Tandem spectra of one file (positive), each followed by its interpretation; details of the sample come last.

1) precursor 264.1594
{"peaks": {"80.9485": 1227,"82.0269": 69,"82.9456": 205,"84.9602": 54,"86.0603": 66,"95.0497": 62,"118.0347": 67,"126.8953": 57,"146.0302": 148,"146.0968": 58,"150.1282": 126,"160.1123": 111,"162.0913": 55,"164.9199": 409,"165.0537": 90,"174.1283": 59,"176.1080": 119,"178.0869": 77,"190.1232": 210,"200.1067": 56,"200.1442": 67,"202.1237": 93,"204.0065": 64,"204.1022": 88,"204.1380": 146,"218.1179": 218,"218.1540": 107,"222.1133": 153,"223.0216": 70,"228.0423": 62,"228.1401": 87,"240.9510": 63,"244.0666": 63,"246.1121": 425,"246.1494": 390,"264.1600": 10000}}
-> Best ion formula, uncertain: C15H22NO3+. RT 0.7 min.

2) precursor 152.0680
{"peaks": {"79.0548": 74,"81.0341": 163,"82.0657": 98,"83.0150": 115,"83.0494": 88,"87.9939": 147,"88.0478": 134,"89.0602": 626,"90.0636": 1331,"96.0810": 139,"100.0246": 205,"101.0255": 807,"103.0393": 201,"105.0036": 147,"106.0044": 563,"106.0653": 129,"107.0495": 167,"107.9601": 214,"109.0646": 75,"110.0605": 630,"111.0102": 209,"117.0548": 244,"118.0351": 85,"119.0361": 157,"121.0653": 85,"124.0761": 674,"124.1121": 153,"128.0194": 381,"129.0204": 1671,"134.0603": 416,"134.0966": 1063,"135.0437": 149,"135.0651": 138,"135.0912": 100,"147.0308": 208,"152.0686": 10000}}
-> Small ions: 110.0605 C6H8NO+, 96.0810 C6H10N+, 89.0602 C4H9O2+, 83.0494 C5H7O+. Commonly read as 89.0602 (polyethylene glycol unit), though other structures fit. No confident formula. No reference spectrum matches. RT 1.1 min.

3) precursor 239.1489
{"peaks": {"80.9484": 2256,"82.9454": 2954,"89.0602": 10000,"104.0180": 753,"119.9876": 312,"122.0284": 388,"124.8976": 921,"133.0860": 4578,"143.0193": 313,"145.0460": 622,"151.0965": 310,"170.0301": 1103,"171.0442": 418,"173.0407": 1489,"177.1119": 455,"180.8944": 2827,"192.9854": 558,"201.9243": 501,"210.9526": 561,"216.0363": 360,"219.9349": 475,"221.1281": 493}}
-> Tentatively pentaethylene glycol, OCCOCCOCCOCCOCCO (C10H22O6, [M+H]+). Class: Organooxygen compounds. RT 0.7 min.
Annotated peaks: 177.1119 = C8H17O4+ (C2H6O2 lost) | 133.0860 = C6H13O3+ | 89.0602 = C4H9O2+
Possible structures for C10H22O6 [M+H]+ (probability): pentaethylene glycol, OCCOCCOCCOCCOCCO (0.67) | other (0.33)

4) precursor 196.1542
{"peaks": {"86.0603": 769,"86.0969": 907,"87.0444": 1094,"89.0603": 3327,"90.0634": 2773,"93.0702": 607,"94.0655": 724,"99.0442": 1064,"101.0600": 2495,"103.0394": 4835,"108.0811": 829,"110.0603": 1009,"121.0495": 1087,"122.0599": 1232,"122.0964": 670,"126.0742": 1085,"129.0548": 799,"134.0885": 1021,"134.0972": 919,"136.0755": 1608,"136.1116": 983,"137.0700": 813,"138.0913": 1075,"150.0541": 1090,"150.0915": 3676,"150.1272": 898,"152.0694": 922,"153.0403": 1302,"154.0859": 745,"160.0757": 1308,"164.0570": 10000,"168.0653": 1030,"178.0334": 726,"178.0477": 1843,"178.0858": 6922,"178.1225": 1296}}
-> No confident formula. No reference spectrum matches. RT 0.9 min.

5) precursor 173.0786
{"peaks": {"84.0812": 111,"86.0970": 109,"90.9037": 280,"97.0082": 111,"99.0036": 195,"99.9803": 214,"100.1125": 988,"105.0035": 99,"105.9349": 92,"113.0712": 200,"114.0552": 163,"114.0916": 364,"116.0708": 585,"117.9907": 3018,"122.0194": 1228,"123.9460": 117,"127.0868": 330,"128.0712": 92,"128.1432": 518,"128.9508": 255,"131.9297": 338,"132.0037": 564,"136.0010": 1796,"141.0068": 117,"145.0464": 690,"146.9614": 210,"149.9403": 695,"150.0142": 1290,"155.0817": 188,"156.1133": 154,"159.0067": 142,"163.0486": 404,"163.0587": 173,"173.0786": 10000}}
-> Best ion formula, uncertain: C6H14NaO4+. A better scan would help confirm this. RT 0.7 min.

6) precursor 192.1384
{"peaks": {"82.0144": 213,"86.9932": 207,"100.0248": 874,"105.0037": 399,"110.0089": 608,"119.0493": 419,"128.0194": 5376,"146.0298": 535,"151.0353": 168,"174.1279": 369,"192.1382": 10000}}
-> Composition C12H18NO+; not identified further. RT 0.6 min.

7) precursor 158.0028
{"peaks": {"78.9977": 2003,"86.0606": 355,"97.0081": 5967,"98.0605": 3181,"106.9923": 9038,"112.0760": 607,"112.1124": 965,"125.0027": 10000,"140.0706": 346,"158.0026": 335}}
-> No confident formula. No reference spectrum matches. RT 0.9 min.

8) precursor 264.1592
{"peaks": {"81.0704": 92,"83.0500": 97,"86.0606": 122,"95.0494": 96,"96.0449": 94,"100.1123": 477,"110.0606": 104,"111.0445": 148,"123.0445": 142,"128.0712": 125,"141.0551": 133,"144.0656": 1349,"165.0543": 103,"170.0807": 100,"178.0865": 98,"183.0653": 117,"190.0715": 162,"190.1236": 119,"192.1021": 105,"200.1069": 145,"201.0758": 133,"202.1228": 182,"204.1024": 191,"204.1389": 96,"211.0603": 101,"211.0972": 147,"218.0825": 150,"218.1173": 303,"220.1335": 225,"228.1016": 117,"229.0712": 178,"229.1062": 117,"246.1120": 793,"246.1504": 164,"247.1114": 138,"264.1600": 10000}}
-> C15H22NO3+; most likely C15H21NO3 as [M+H]+. No structure assigned. RT 1.0 min.
Annotated peaks: 264.1600 = precursor | 220.1335 = C13H18NO2+ (C2H4O lost) | 218.1173 = C13H16NO2+ (C2H6O lost) | 204.1389 = C13H18NO+ (C2H4O2 lost) | 204.1024 = C12H14NO2+ (C3H8O lost) | 202.1228 = C13H16NO+ (C2H6O2 lost) | 200.1069 = C13H14NO+ (C2H8O2 lost) | 192.1021 = C11H14NO2+ (C4H8O lost) | 190.1236 = C12H16NO+ (C3H6O2 lost) | 178.0865 = C10H12NO2+ (C5H10O lost) | 170.0807 = C8H12NO3+ (C7H10 lost) | 165.0543 = C9H9O3+ (C6H13N lost) | 144.0656 = C6H10NO3+ | 141.0551 = C7H9O3+ | 128.0712 = C6H10NO2+ | 123.0445 = C7H7O2+ | 111.0445 = C6H7O2+ | 110.0606 = C6H8NO+ | 100.1123 = C6H14N+ | 96.0449 = C5H6NO+ | 95.0494 = C6H7O+ | 86.0606 = C4H8NO+ | 83.0500 = C5H7O+ | 81.0704 = C6H9+

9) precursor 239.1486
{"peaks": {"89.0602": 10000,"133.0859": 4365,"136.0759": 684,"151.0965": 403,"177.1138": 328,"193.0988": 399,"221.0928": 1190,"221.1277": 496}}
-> [M+H]+ of C10H22O6, probably pentaethylene glycol, OCCOCCOCCOCCOCCO. Class: Organooxygen compounds. RT 1.0 min.
Annotated peaks: 151.0965 = C6H15O4+ (*OCCOCCOCCO) | 133.0859 = C6H13O3+ (*CCOCCOCCO) | 89.0602 = C4H9O2+ (*CCOCCO)
Possible structures for C10H22O6 [M+H]+ (probability): pentaethylene glycol, OCCOCCOCCOCCOCCO (0.82) | other (0.18)

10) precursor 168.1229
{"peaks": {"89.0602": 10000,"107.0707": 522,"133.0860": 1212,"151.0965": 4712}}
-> [M+NH4]+ of C6H14O4, probably Triethylene glycol, OCCOCCOCCO. Class: Organooxygen compounds. RT 1.1 min.
Annotated peaks: 151.0965 = C6H15O4+ (NH3 lost) | 133.0860 = C6H13O3+ (H2O + NH3 lost) | 107.0707 = C4H11O3+ (*OCCOCCO) | 89.0602 = C4H9O2+ (*CCOCCO)
Possible structures for C6H14O4 [M+NH4]+ (probability): Triethylene glycol, OCCOCCOCCO (0.81) | other (0.19)

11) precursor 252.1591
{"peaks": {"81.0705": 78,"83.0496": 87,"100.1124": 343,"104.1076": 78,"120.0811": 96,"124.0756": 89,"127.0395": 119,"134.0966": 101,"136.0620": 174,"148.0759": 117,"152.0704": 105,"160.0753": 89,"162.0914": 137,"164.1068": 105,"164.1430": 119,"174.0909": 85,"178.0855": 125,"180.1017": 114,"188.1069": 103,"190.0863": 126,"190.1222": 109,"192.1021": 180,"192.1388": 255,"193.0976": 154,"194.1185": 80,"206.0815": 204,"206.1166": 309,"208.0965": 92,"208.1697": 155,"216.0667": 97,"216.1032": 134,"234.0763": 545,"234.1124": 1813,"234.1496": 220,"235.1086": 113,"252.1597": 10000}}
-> Best ion formula, uncertain: C14H22NO3+. RT 1.0 min.

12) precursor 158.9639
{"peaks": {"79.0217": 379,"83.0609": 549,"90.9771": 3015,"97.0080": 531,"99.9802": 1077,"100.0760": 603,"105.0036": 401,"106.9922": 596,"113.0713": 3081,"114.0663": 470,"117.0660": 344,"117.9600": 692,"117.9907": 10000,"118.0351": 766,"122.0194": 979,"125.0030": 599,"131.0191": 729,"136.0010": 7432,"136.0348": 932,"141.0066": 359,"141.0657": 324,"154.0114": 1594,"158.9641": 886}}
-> Reads as nickel adduct ion (NiC4H7NS+). RT 0.7 min.

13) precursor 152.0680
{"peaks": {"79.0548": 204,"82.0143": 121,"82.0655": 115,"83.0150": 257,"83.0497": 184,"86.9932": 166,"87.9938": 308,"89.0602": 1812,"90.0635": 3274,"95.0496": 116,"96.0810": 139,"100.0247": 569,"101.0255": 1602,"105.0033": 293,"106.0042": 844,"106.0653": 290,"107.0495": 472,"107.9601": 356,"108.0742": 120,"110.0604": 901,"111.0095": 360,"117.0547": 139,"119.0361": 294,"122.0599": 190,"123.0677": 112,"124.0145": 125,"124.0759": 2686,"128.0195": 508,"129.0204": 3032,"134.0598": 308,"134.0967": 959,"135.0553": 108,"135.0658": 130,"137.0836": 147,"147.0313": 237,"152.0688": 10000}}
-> Small ions: 110.0604 C6H8NO+, 89.0602 C4H9O2+. Commonly read as 89.0602 (polyethylene glycol unit), though other structures fit. No confident formula. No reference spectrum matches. RT 1.0 min.

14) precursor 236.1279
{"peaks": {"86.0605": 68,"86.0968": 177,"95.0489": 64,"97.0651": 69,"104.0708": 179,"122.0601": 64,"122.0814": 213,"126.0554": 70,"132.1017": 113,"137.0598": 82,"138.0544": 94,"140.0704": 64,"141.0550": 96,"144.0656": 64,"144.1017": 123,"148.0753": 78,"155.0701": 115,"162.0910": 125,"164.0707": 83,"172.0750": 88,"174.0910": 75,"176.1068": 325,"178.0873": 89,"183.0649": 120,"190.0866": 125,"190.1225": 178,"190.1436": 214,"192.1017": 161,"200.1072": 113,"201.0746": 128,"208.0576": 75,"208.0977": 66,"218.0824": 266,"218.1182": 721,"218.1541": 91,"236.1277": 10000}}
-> C13H18NO3+; most likely C13H17NO3 as [M+H]+. No structure assigned. RT 1.0 min.
Annotated peaks: 236.1277 = precursor | 218.1182 = C13H16NO2+ (H2O lost) | 208.0977 = C11H14NO3+ (C2H4 lost) | 200.1072 = C13H14NO+ (2 H2O lost) | 192.1017 = C11H14NO2+ (C2H4O lost) | 190.1225 = C12H16NO+ (CH2O2 lost) | 190.0866 = C11H12NO2+ (C2H6O lost) | 178.0873 = C10H12NO2+ (C3H6O lost) | 176.1068 = C11H14NO+ (C2H4O2 lost) | 174.0910 = C11H12NO+ (C2H6O2 lost) | 172.0750 = C11H10NO+ (C2H8O2 lost) | 164.0707 = C9H10NO2+ (C4H8O lost) | 162.0910 = C10H12NO+ (C3H6O2 lost) | 155.0701 = C8H11O3+ (C5H7N lost) | 148.0753 = C9H10NO+ (C4H8O2 lost) | 144.1017 = C7H14NO2+ (C6H4O lost) | 144.0656 = C6H10NO3+ (C7H8 lost) | 141.0550 = C7H9O3+ (C6H9N lost) | 140.0704 = C7H10NO2+ (C6H8O lost) | 138.0544 = C7H8NO2+ (C6H10O lost) | 137.0598 = C8H9O2+ (C5H9NO lost) | 132.1017 = C6H14NO2+ | 126.0554 = C6H8NO2+ | 122.0814 = C4H12NO3+ | 122.0601 = C7H8NO+ | 104.0708 = C4H10NO2+ | 97.0651 = C6H9O+ | 95.0489 = C6H7O+ | 86.0968 = C5H12N+ | 86.0605 = C4H8NO+

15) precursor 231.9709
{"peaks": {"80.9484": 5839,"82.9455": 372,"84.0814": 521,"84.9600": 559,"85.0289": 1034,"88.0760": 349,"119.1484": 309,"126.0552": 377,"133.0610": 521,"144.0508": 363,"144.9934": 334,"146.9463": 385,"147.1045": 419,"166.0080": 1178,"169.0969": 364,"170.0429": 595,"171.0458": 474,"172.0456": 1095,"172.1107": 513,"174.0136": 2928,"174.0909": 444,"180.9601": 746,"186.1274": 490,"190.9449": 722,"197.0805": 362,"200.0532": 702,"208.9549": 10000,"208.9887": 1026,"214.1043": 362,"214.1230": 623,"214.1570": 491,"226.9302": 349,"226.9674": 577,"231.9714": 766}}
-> Reads as inorganic or metal-containing ion. A better scan would help confirm this. RT 0.7 min.

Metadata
Source given for the study: environmental samples
Acquired on: Q Exactive
Material: seawater dissolved organic matter
Setting: reef
Extract: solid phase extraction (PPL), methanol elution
Method: C18 reverse phase, Q Exactive
Depth (m): 10
Study: DOM samples from Aruba 2019
Accession: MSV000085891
